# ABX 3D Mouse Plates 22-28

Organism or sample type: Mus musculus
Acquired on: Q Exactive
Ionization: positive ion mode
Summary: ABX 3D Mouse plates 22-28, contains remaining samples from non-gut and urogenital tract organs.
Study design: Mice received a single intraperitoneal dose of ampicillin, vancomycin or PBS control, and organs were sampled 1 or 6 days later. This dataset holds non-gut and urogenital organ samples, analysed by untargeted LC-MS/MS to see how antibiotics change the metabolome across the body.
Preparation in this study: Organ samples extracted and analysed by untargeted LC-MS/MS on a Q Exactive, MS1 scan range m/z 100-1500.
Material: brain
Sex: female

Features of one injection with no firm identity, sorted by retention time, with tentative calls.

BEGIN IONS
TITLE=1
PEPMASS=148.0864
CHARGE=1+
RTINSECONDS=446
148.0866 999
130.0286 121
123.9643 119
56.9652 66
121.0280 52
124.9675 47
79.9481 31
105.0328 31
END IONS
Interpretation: Ion formula probably C8H10N3+.

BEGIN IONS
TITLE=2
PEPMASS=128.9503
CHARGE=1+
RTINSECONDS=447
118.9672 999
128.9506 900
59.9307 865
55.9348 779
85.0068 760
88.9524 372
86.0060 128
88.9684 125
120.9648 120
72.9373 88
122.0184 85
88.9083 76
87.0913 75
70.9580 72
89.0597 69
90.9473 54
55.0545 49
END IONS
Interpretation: Likely inorganic or metal-containing ion.

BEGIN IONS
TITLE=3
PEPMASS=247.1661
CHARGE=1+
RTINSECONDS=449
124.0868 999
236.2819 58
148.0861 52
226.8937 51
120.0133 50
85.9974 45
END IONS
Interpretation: Ion formula probably C12H19N6+.

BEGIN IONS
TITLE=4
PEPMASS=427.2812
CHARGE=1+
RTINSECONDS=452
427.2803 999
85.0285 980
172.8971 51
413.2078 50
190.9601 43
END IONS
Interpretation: Ion formula probably C25H40NaO4+. This scan alone may not settle the call.

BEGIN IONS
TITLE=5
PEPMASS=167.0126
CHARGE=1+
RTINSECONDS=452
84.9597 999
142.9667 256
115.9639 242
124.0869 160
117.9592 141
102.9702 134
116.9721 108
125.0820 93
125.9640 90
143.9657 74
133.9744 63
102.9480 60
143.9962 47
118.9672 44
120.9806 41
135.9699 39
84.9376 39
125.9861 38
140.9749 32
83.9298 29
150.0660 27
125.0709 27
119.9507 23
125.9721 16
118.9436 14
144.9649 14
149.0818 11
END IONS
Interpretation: Likely inorganic or metal-containing ion.

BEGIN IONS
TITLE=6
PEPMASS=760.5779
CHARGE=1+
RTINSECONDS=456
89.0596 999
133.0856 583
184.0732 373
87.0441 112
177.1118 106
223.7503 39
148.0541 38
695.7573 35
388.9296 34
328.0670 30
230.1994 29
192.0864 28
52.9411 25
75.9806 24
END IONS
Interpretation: By mass alone: 133.0856 C6H13O3+, 89.0596 C4H9O2+, 87.0441 C4H7O2+. Often a marker: 133.0856 (polyethylene glycol unit), 89.0596 (polyethylene glycol unit); isomers are possible.

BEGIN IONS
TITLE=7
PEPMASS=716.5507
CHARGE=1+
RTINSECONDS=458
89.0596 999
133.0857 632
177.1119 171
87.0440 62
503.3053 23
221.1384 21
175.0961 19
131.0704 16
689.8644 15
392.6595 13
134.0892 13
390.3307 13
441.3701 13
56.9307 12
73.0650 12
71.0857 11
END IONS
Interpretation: Likely formula C36H74O12 ([M+NH4]+, ion C36H78NO12+).
Candidates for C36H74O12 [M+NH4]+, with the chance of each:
  CCCCCCCCCCCCCCOCCOCCOCCOCCOCCOCCOCCOCCOCCOCCOCCO, p=0.46
  other, p=0.54

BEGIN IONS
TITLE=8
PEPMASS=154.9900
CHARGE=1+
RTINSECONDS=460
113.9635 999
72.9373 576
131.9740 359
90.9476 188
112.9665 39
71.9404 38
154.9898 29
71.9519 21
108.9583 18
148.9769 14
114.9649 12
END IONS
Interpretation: Likely inorganic or metal-containing ion.

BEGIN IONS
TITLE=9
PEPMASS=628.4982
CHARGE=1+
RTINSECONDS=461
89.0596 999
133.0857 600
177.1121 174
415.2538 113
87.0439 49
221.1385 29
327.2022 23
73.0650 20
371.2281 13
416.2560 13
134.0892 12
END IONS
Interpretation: [M+NH4]+ of C32H66O10; a weak lead is CCCCCCCCCCCCCCOCCOCCOCCOCCOCCOCCOCCOCCOCCO or something close to it. Class: Organooxygen compounds.
Candidates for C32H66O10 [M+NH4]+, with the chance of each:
  CCCCCCCCCCCCCCOCCOCCOCCOCCOCCOCCOCCOCCOCCO, p=0.66
  other, p=0.34

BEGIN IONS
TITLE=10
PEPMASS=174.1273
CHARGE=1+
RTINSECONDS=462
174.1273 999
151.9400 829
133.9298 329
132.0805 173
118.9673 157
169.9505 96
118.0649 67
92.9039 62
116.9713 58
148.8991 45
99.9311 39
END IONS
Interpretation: Mass differences fit C3H6 to 132.0805. The ion is C12H16N+. This scan alone may not settle the call.

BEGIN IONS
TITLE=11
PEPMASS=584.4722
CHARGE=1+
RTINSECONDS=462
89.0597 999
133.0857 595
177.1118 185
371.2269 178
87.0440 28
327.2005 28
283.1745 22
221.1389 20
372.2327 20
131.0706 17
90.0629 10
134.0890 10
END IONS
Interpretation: [M+NH4]+ of C30H62O9; a weak lead is CCCCCCCCCCCCCCOCCOCCOCCOCCOCCOCCOCCOCCO or something close to it. Class: Organooxygen compounds.
Candidates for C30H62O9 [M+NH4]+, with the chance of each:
  CCCCCCCCCCCCCCOCCOCCOCCOCCOCCOCCOCCOCCO, p=0.60
  other, p=0.40

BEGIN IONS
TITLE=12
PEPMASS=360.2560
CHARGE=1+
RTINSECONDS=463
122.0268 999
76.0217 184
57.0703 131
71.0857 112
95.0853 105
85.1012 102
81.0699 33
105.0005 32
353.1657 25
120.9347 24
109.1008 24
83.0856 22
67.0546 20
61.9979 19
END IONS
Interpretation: [M+H]+ of C19H37NO3S; a weak lead is N-palmitoyl-cysteine, CCCCCCCCCCCCCCCC(=O)NC(CS)C(=O)O or something close to it. Class: Carboxylic acids and derivatives.
Candidates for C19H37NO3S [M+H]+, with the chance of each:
  N-palmitoyl-cysteine, CCCCCCCCCCCCCCCC(=O)NC(CS)C(=O)O, p=0.70
  other, p=0.30

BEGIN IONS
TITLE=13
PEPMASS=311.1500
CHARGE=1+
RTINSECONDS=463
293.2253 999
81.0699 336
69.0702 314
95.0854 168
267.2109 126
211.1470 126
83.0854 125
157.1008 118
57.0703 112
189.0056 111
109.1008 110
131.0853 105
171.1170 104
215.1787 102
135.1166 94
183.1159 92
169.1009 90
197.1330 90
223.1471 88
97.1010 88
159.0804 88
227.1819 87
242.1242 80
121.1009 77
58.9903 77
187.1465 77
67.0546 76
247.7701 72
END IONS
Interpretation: By mass alone: 157.1008 C12H13+, 95.0854 C7H11+, 83.0854 C6H11+, 81.0699 C6H9+, 69.0702 C5H9+.

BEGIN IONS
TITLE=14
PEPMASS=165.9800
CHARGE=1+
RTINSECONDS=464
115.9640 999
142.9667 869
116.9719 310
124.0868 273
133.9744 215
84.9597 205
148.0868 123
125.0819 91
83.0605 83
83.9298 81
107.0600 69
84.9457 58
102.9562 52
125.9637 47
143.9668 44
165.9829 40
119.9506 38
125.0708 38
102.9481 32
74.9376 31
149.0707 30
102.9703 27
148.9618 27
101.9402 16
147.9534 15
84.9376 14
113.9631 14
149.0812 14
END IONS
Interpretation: Likely inorganic or metal-containing ion.

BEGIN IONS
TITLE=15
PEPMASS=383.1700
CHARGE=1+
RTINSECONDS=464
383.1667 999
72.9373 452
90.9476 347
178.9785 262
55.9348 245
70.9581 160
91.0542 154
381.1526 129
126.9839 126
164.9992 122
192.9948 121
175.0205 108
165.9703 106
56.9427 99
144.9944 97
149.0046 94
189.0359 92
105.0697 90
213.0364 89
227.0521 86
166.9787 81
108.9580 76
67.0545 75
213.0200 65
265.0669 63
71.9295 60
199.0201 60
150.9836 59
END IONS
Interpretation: Probably not a sample metabolite as such: iron adduct ion, FeC13H33N3O6+.

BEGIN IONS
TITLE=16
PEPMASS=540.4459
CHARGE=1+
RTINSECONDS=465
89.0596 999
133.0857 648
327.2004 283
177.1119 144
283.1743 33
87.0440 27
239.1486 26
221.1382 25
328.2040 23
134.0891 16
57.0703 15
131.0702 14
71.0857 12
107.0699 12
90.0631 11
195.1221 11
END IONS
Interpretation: [M+NH4]+ of C28H58O8; a weak lead is CCCCCCCCCCCCCCOCCOCCOCCOCCOCCOCCOCCO or something close to it.
Candidates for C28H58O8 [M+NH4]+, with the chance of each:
  CCCCCCCCCCCCCCOCCOCCOCCOCCOCCOCCOCCO, p=0.61
  other, p=0.39

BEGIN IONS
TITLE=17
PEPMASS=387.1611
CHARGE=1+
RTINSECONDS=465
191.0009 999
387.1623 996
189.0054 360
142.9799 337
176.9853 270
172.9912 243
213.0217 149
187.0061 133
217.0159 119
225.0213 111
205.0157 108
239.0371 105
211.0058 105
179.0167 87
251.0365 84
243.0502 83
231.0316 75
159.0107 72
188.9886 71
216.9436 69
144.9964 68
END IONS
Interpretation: Probably not a sample metabolite as such: calcium adduct ion, CaC16H31N2O4S+.

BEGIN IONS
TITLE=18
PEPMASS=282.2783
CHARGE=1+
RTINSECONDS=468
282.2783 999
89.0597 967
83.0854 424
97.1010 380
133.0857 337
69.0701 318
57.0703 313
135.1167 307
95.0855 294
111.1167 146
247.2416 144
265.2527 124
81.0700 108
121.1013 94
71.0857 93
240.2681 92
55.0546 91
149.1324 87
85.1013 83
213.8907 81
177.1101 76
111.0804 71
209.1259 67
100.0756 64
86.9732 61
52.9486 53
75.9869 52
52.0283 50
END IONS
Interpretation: Mass differences fit NH3 to 265.2527, H2O + NH3 to 247.2416. The ion is C18H36NO+. Class: Fatty Acyls.

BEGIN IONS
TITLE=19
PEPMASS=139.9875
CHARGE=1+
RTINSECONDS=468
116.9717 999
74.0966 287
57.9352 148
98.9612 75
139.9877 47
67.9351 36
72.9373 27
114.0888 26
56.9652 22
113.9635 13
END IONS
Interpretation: Likely inorganic or metal-containing ion. This scan alone may not settle the call.
